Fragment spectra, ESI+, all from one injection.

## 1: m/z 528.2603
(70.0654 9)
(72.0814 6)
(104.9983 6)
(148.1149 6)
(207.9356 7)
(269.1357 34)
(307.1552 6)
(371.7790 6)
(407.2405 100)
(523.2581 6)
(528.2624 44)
Fragments with one fitting formula: 72.0814 C4H10N+, 70.0654 C4H8N+. Eluted at 244 s.

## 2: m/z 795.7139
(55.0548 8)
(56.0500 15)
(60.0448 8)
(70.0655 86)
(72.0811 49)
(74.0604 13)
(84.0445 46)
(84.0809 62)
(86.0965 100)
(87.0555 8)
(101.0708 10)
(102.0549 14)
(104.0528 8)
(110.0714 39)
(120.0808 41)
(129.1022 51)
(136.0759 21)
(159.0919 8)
Fragments with one fitting formula: 159.0919 C10H11N2+, 136.0759 C8H10NO+, 129.1022 C6H13N2O+, 120.0808 C8H10N+, 110.0714 C5H8N3+, 102.0549 C4H8NO2+, 101.0708 C4H9N2O+, 87.0555 C3H7N2O+, 86.0965 C5H12N+, 84.0809 C5H10N+, 84.0445 C4H6NO+, 74.0604 C3H8NO+, 72.0811 C4H10N+, 70.0655 C4H8N+, 60.0448 C2H6NO+, 56.0500 C3H6N+, 55.0548 C4H7+. Commonly read as 136.0759 (tyrosine immonium), 120.0808 (phenylalanine immonium), 110.0714 (histidine immonium), though other structures fit. Eluted at 276 s.

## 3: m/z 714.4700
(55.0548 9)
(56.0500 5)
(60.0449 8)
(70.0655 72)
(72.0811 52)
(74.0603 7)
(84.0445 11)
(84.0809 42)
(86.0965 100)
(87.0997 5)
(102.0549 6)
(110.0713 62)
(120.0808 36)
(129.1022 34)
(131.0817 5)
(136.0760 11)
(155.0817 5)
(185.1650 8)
Fragments with one fitting formula: 155.0817 C7H11N2O2+, 136.0760 C8H10NO+, 131.0817 C5H11N2O2+, 129.1022 C6H13N2O+, 120.0808 C8H10N+, 110.0713 C5H8N3+, 102.0549 C4H8NO2+, 86.0965 C5H12N+, 84.0809 C5H10N+, 84.0445 C4H6NO+, 74.0603 C3H8NO+, 72.0811 C4H10N+, 70.0655 C4H8N+, 60.0449 C2H6NO+, 56.0500 C3H6N+, 55.0548 C4H7+. Commonly read as 120.0808 (phenylalanine immonium), 110.0713 (histidine immonium), 86.0965 (leucine or isoleucine immonium), though other structures fit. Eluted at 276 s.

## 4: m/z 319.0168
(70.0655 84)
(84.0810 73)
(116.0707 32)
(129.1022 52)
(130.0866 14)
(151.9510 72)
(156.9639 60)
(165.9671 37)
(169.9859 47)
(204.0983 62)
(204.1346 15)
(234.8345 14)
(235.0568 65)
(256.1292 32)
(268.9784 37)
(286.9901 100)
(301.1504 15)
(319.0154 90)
Losses from the precursor: CH4O to 286.9901, C6H10O5 to 156.9639. Fragments with one fitting formula: 116.0707 C5H10NO2+, 84.0810 C5H10N+, 70.0655 C4H8N+. Commonly read as 84.0810 (lysine or pipecolate immonium), 70.0655 (proline immonium), though other structures fit. Eluted at 13 s.

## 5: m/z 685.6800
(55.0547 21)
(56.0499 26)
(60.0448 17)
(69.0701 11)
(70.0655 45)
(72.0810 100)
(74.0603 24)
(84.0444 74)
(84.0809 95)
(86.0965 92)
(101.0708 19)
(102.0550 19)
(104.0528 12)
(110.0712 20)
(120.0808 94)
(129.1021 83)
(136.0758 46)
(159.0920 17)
Fragments with one fitting formula: 159.0920 C10H11N2+, 136.0758 C8H10NO+, 129.1021 C6H13N2O+, 120.0808 C8H10N+, 110.0712 C5H8N3+, 102.0550 C4H8NO2+, 101.0708 C4H9N2O+, 86.0965 C5H12N+, 84.0809 C5H10N+, 84.0444 C4H6NO+, 74.0603 C3H8NO+, 72.0810 C4H10N+, 70.0655 C4H8N+, 69.0701 C5H9+, 60.0448 C2H6NO+, 56.0499 C3H6N+, 55.0547 C4H7+. Commonly read as 159.0920 (tryptophan immonium), 136.0758 (tyrosine immonium), 120.0808 (phenylalanine immonium), though other structures fit. Ranked ion formulas (unconfirmed): C42H89N2O4+ (91% of fragment height). Eluted at 238 s.

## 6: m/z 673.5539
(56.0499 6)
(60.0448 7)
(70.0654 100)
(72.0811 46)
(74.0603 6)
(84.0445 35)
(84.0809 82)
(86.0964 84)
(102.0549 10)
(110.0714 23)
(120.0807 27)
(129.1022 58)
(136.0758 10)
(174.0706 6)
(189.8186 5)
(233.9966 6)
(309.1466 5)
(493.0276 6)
Fragments with one fitting formula: 136.0758 C8H10NO+, 129.1022 C6H13N2O+, 120.0807 C8H10N+, 110.0714 C5H8N3+, 102.0549 C4H8NO2+, 86.0964 C5H12N+, 84.0809 C5H10N+, 84.0445 C4H6NO+, 74.0603 C3H8NO+, 72.0811 C4H10N+, 70.0654 C4H8N+, 60.0448 C2H6NO+, 56.0499 C3H6N+. Commonly read as 120.0807 (phenylalanine immonium), 110.0714 (histidine immonium), 86.0964 (leucine or isoleucine immonium), though other structures fit. Ranked ion formulas (unconfirmed): C38H77N2O5S+ (84% of fragment height). Eluted at 210 s.

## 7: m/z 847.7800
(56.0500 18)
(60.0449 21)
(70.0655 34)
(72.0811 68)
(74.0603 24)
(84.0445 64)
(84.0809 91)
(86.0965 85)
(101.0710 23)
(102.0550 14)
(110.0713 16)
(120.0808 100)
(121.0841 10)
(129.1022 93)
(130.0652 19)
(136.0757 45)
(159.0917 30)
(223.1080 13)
Fragments with one fitting formula: 159.0917 C10H11N2+, 136.0757 C8H10NO+, 130.0652 C9H8N+, 129.1022 C6H13N2O+, 120.0808 C8H10N+, 110.0713 C5H8N3+, 102.0550 C4H8NO2+, 101.0710 C4H9N2O+, 86.0965 C5H12N+, 84.0809 C5H10N+, 84.0445 C4H6NO+, 74.0603 C3H8NO+, 72.0811 C4H10N+, 70.0655 C4H8N+, 60.0449 C2H6NO+, 56.0500 C3H6N+. Commonly read as 159.0917 (tryptophan immonium), 136.0757 (tyrosine immonium), 130.0652 (indole methylene), though other structures fit. Eluted at 245 s.

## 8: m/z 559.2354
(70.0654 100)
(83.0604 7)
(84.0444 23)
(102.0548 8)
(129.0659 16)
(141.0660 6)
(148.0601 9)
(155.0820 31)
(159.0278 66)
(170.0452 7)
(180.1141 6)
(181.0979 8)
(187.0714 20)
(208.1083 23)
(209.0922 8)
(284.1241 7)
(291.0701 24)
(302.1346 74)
Fragments with one fitting formula: 155.0820 C7H11N2O2+, 141.0660 C6H9N2O2+, 129.0659 C5H9N2O2+, 102.0548 C4H8NO2+, 84.0444 C4H6NO+, 83.0604 C4H7N2+, 70.0654 C4H8N+. Commonly read as 84.0444 (glutamate or glutamine fragment), 70.0654 (proline immonium), though other structures fit. Eluted at 20 s.

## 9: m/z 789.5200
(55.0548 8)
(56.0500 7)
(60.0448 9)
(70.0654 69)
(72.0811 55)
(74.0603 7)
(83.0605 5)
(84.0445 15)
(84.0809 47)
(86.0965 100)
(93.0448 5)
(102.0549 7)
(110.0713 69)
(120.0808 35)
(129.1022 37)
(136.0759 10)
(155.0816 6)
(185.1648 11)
Fragments with one fitting formula: 155.0816 C7H11N2O2+, 136.0759 C8H10NO+, 129.1022 C6H13N2O+, 120.0808 C8H10N+, 110.0713 C5H8N3+, 102.0549 C4H8NO2+, 86.0965 C5H12N+, 84.0809 C5H10N+, 84.0445 C4H6NO+, 83.0605 C4H7N2+, 74.0603 C3H8NO+, 72.0811 C4H10N+, 70.0654 C4H8N+, 60.0448 C2H6NO+, 56.0500 C3H6N+, 55.0548 C4H7+. Commonly read as 120.0808 (phenylalanine immonium), 110.0713 (histidine immonium), 86.0965 (leucine or isoleucine immonium), though other structures fit. Eluted at 277 s.

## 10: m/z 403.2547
(70.0655 38) <C4H8N+>
(72.0811 20) <C4H10N+>
(84.0806 20) <C5H10N+>
(86.0966 100) <C5H12N+>
(110.0712 13) <C5H8N3+>
(120.0808 12) <C8H10N+>
(125.1074 6) <C7H13N2+>
(129.1026 12) <C6H13N2O+>
(131.0814 9) <C5H11N2O2+>
(132.1017 23) <C6H14NO2+>
(157.1336 7) <C8H17N2O+>
(159.0768 7) <C6H11N2O3+>
(169.0177 6)
(173.1276 7) <C8H17N2O2+>
(183.1134 12) <C9H15N2O2+>
(203.1398 21) <C9H19N2O3+>
(230.1152 6)
(254.1497 9) <C12H20N3O3+ (loss of C6H15NO3)>
Likely formula C18H34N4O6 ([M+H]+, ion C18H35N4O6+). Class: Polypeptides. Eluted at 150 s.

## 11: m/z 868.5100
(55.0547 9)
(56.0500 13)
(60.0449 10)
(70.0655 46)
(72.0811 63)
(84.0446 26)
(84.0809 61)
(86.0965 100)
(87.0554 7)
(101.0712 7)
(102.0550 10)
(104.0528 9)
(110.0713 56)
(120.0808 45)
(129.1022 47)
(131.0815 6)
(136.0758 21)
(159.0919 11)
Fragments with one fitting formula: 159.0919 C10H11N2+, 136.0758 C8H10NO+, 131.0815 C5H11N2O2+, 129.1022 C6H13N2O+, 120.0808 C8H10N+, 110.0713 C5H8N3+, 102.0550 C4H8NO2+, 101.0712 C4H9N2O+, 87.0554 C3H7N2O+, 86.0965 C5H12N+, 84.0809 C5H10N+, 84.0446 C4H6NO+, 72.0811 C4H10N+, 70.0655 C4H8N+, 60.0449 C2H6NO+, 56.0500 C3H6N+, 55.0547 C4H7+. Commonly read as 136.0758 (tyrosine immonium), 120.0808 (phenylalanine immonium), 110.0713 (histidine immonium), though other structures fit. Eluted at 280 s.

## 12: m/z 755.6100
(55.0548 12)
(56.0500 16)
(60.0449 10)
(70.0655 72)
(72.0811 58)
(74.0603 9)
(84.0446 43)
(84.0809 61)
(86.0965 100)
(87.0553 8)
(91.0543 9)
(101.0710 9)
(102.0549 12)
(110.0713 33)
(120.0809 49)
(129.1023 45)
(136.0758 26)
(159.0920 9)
Fragments with one fitting formula: 159.0920 C10H11N2+, 136.0758 C8H10NO+, 129.1023 C6H13N2O+, 120.0809 C8H10N+, 110.0713 C5H8N3+, 102.0549 C4H8NO2+, 101.0710 C4H9N2O+, 91.0543 C7H7+, 87.0553 C3H7N2O+, 86.0965 C5H12N+, 84.0809 C5H10N+, 84.0446 C4H6NO+, 74.0603 C3H8NO+, 72.0811 C4H10N+, 70.0655 C4H8N+, 60.0449 C2H6NO+, 56.0500 C3H6N+, 55.0548 C4H7+. Commonly read as 136.0758 (tyrosine immonium), 120.0809 (phenylalanine immonium), 110.0713 (histidine immonium), though other structures fit. Eluted at 285 s.

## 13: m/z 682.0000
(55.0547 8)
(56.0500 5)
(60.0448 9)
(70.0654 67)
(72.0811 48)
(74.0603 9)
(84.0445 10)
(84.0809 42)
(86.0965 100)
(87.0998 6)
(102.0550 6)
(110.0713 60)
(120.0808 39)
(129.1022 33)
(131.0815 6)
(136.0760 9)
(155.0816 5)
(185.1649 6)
Fragments with one fitting formula: 136.0760 C8H10NO+, 131.0815 C5H11N2O2+, 129.1022 C6H13N2O+, 120.0808 C8H10N+, 110.0713 C5H8N3+, 102.0550 C4H8NO2+, 86.0965 C5H12N+, 84.0809 C5H10N+, 84.0445 C4H6NO+, 74.0603 C3H8NO+, 72.0811 C4H10N+, 70.0654 C4H8N+, 60.0448 C2H6NO+, 56.0500 C3H6N+, 55.0547 C4H7+. Commonly read as 120.0808 (phenylalanine immonium), 110.0713 (histidine immonium), 86.0965 (leucine or isoleucine immonium), though other structures fit. Eluted at 266 s.

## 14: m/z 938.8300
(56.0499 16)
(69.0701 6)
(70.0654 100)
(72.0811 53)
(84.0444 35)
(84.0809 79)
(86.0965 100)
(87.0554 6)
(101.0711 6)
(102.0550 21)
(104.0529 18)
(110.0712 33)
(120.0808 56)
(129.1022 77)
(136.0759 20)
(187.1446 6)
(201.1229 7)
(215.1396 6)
Fragments with one fitting formula: 136.0759 C8H10NO+, 129.1022 C6H13N2O+, 120.0808 C8H10N+, 110.0712 C5H8N3+, 102.0550 C4H8NO2+, 101.0711 C4H9N2O+, 87.0554 C3H7N2O+, 86.0965 C5H12N+, 84.0809 C5H10N+, 84.0444 C4H6NO+, 72.0811 C4H10N+, 70.0654 C4H8N+, 69.0701 C5H9+, 56.0499 C3H6N+. Commonly read as 136.0759 (tyrosine immonium), 120.0808 (phenylalanine immonium), 110.0712 (histidine immonium), though other structures fit. Eluted at 256 s.

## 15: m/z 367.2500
(55.0183 16) <C3H3O+>
(67.0545 16) <C5H7+>
(81.0700 34) <C6H9+>
(93.0698 9) <C7H9+>
(95.0491 17) <C6H7O+>
(95.0856 33) <C7H11+>
(97.0648 52) <C6H9O+>
(105.0697 17) <C8H9+>
(119.0849 14) <C9H11+>
(123.0804 29) <C8H11O+>
(149.0964 25) <C10H13O+>
(151.0754 18) <C9H11O2+>
(151.1115 27) <C10H15O+>
(177.1275 18) <C12H17O+ (loss of C9H18O4)>
(275.2001 53) <C18H27O2+ (loss of C3H8O3)>
(293.2099 31)
(349.2366 16) <C21H33O4+ (loss of H2O)>
(367.2476 100) <precursor>
Tentative composition C21H35O5+. Eluted at 243 s.

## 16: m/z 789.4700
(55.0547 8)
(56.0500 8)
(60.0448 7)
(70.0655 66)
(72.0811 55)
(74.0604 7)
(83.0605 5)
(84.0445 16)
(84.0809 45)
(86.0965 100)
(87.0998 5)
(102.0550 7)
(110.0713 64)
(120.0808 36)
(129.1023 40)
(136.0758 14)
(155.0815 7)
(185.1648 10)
Fragments with one fitting formula: 155.0815 C7H11N2O2+, 136.0758 C8H10NO+, 129.1023 C6H13N2O+, 120.0808 C8H10N+, 110.0713 C5H8N3+, 102.0550 C4H8NO2+, 86.0965 C5H12N+, 84.0809 C5H10N+, 84.0445 C4H6NO+, 83.0605 C4H7N2+, 74.0604 C3H8NO+, 72.0811 C4H10N+, 70.0655 C4H8N+, 60.0448 C2H6NO+, 56.0500 C3H6N+, 55.0547 C4H7+. Commonly read as 120.0808 (phenylalanine immonium), 110.0713 (histidine immonium), 86.0965 (leucine or isoleucine immonium), though other structures fit. Eluted at 278 s.

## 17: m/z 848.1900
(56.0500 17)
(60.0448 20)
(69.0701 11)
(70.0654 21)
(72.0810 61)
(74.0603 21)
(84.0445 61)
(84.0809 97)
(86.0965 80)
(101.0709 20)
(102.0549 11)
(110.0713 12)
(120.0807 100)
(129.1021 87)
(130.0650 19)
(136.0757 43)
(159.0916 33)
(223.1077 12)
Fragments with one fitting formula: 159.0916 C10H11N2+, 136.0757 C8H10NO+, 130.0650 C9H8N+, 129.1021 C6H13N2O+, 120.0807 C8H10N+, 110.0713 C5H8N3+, 102.0549 C4H8NO2+, 101.0709 C4H9N2O+, 86.0965 C5H12N+, 84.0809 C5H10N+, 84.0445 C4H6NO+, 74.0603 C3H8NO+, 72.0810 C4H10N+, 70.0654 C4H8N+, 69.0701 C5H9+, 60.0448 C2H6NO+, 56.0500 C3H6N+. Commonly read as 159.0916 (tryptophan immonium), 136.0757 (tyrosine immonium), 130.0650 (indole methylene), though other structures fit. Eluted at 236 s.

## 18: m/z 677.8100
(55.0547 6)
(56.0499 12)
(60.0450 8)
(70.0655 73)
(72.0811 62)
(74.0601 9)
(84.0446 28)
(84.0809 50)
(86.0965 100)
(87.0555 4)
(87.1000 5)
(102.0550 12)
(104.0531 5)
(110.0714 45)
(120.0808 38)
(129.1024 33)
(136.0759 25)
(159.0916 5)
Fragments with one fitting formula: 159.0916 C10H11N2+, 136.0759 C8H10NO+, 129.1024 C6H13N2O+, 120.0808 C8H10N+, 110.0714 C5H8N3+, 102.0550 C4H8NO2+, 86.0965 C5H12N+, 84.0809 C5H10N+, 84.0446 C4H6NO+, 74.0601 C3H8NO+, 72.0811 C4H10N+, 70.0655 C4H8N+, 60.0450 C2H6NO+, 56.0499 C3H6N+, 55.0547 C4H7+. Commonly read as 136.0759 (tyrosine immonium), 120.0808 (phenylalanine immonium), 110.0714 (histidine immonium), though other structures fit. Eluted at 279 s.

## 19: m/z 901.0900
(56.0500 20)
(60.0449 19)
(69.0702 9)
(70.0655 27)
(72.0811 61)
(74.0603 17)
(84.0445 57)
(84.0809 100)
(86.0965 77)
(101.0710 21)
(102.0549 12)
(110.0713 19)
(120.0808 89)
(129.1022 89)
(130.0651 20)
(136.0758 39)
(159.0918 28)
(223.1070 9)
Fragments with one fitting formula: 159.0918 C10H11N2+, 136.0758 C8H10NO+, 130.0651 C9H8N+, 129.1022 C6H13N2O+, 120.0808 C8H10N+, 110.0713 C5H8N3+, 102.0549 C4H8NO2+, 101.0710 C4H9N2O+, 86.0965 C5H12N+, 84.0809 C5H10N+, 84.0445 C4H6NO+, 74.0603 C3H8NO+, 72.0811 C4H10N+, 70.0655 C4H8N+, 69.0702 C5H9+, 60.0449 C2H6NO+, 56.0500 C3H6N+. Commonly read as 159.0918 (tryptophan immonium), 136.0758 (tyrosine immonium), 130.0651 (indole methylene), though other structures fit. Eluted at 244 s.

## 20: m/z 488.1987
(70.0654 100) <C4H8N+>
(84.0445 6) <C4H6NO+>
(84.0808 5) <C5H10N+>
(86.0964 8) <C5H12N+>
(116.0702 5) <C5H10NO2+>
(129.1021 20) <C6H13N2O+>
(157.1342 5) <C8H17N2O+>
(175.1187 8) <C6H15N4O2+>
(184.0741 7)
(199.1072 27) <C9H15N2O3+>
(201.0871 25) <C8H13N2O4+>
(227.1027 44) <C10H15N2O4+>
(264.0401 15)
(316.1504 57) <C13H22N3O6+ (loss of C6H8N2O4)>
Likely formula C19H29N5O10 ([M+H]+, ion C19H30N5O10+). Eluted at 24 s.
Possible structures for C19H29N5O10 [M+H]+ (probability): CC(NC(=O)C(CCC(=O)O)NC(=O)C1CCCN1C(=O)C(CC(=O)O)NC(=O)CN)C(=O)O (in silico) 0.17; not listed 0.83

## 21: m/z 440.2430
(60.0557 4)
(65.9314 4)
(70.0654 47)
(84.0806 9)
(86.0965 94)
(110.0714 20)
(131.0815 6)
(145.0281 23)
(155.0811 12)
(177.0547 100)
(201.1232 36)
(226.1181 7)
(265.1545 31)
Fragments with one fitting formula: 155.0811 C7H11N2O2+, 131.0815 C5H11N2O2+, 110.0714 C5H8N3+, 86.0965 C5H12N+, 84.0806 C5H10N+, 70.0654 C4H8N+. Commonly read as 110.0714 (histidine immonium), 86.0965 (leucine or isoleucine immonium), 70.0654 (proline immonium), though other structures fit. Eluted at 226 s.

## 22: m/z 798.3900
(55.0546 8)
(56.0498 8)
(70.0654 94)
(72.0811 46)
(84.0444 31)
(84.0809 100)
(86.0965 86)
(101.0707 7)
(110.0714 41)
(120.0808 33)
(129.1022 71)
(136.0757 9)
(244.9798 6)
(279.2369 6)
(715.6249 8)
Fragments with one fitting formula: 136.0757 C8H10NO+, 129.1022 C6H13N2O+, 120.0808 C8H10N+, 110.0714 C5H8N3+, 101.0707 C4H9N2O+, 86.0965 C5H12N+, 84.0809 C5H10N+, 84.0444 C4H6NO+, 72.0811 C4H10N+, 70.0654 C4H8N+, 56.0498 C3H6N+, 55.0546 C4H7+. Commonly read as 120.0808 (phenylalanine immonium), 110.0714 (histidine immonium), 86.0965 (leucine or isoleucine immonium), though other structures fit. Eluted at 220 s.

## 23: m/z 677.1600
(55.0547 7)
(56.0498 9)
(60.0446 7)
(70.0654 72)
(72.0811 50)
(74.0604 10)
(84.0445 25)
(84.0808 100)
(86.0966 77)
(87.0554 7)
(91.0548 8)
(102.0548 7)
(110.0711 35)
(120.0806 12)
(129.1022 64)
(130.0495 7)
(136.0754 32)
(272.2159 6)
Fragments with one fitting formula: 136.0754 C8H10NO+, 130.0495 C5H8NO3+, 129.1022 C6H13N2O+, 120.0806 C8H10N+, 110.0711 C5H8N3+, 102.0548 C4H8NO2+, 91.0548 C7H7+, 87.0554 C3H7N2O+, 86.0966 C5H12N+, 84.0808 C5H10N+, 84.0445 C4H6NO+, 74.0604 C3H8NO+, 72.0811 C4H10N+, 70.0654 C4H8N+, 60.0446 C2H6NO+, 56.0498 C3H6N+, 55.0547 C4H7+. Commonly read as 136.0754 (tyrosine immonium), 110.0711 (histidine immonium), 86.0966 (leucine or isoleucine immonium), though other structures fit. Eluted at 219 s.

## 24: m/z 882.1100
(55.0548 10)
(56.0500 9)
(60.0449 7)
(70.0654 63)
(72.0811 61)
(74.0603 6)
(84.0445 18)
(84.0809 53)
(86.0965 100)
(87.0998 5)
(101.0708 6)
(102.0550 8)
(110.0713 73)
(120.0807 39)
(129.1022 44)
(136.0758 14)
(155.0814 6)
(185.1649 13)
Fragments with one fitting formula: 155.0814 C7H11N2O2+, 136.0758 C8H10NO+, 129.1022 C6H13N2O+, 120.0807 C8H10N+, 110.0713 C5H8N3+, 102.0550 C4H8NO2+, 101.0708 C4H9N2O+, 86.0965 C5H12N+, 84.0809 C5H10N+, 84.0445 C4H6NO+, 74.0603 C3H8NO+, 72.0811 C4H10N+, 70.0654 C4H8N+, 60.0449 C2H6NO+, 56.0500 C3H6N+, 55.0548 C4H7+. Commonly read as 120.0807 (phenylalanine immonium), 110.0713 (histidine immonium), 86.0965 (leucine or isoleucine immonium), though other structures fit. Eluted at 278 s.

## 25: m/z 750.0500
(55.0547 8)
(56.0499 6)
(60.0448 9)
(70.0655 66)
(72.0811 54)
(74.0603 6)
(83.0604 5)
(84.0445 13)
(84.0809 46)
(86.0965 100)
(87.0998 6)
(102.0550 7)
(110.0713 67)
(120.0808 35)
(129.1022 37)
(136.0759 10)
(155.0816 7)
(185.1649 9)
Fragments with one fitting formula: 155.0816 C7H11N2O2+, 136.0759 C8H10NO+, 129.1022 C6H13N2O+, 120.0808 C8H10N+, 110.0713 C5H8N3+, 102.0550 C4H8NO2+, 86.0965 C5H12N+, 84.0809 C5H10N+, 84.0445 C4H6NO+, 83.0604 C4H7N2+, 74.0603 C3H8NO+, 72.0811 C4H10N+, 70.0655 C4H8N+, 60.0448 C2H6NO+, 56.0499 C3H6N+, 55.0547 C4H7+. Commonly read as 120.0808 (phenylalanine immonium), 110.0713 (histidine immonium), 86.0965 (leucine or isoleucine immonium), though other structures fit. Eluted at 277 s.

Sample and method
Sample origin: Mus musculus
Acquired on: Q Exactive
Preparation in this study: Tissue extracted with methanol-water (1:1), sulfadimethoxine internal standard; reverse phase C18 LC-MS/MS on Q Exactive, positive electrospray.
Extract: methanol-water (1:1)
Material: ileum
Method: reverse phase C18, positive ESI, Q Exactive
Dataset: ABX 3D Mouse Plates 1-16
